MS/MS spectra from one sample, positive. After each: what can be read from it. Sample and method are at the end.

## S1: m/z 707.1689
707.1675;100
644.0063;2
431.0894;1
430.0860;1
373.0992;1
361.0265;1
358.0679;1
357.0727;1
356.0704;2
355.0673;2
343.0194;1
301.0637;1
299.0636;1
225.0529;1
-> Likely siloxane background ion. A better scan would help confirm this. Estimated probability 0.93. tR 9.6 min.

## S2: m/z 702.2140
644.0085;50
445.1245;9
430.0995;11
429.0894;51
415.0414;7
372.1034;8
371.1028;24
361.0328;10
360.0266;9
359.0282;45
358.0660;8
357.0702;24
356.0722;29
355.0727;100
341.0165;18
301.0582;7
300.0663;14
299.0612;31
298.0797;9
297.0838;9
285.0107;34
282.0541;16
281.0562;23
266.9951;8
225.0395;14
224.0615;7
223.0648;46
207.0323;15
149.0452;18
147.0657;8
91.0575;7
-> Likely siloxane background ion. Estimated probability 0.95. tR 9.6 min.

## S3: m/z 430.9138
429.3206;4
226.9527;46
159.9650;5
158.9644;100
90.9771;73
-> Reads as salt cluster ion (C6H6O12Na7+). Estimated probability 0.84. tR 12.1 min.

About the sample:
Organism: Homo sapiens
Instrument: maXis
Preparation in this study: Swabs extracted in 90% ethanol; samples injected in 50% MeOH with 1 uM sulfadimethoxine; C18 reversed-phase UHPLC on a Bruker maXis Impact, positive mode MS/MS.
Material: urine
Method: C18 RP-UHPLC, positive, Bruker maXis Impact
Treatment: after probiotic supplement
Clinical group: pregnant
Dataset: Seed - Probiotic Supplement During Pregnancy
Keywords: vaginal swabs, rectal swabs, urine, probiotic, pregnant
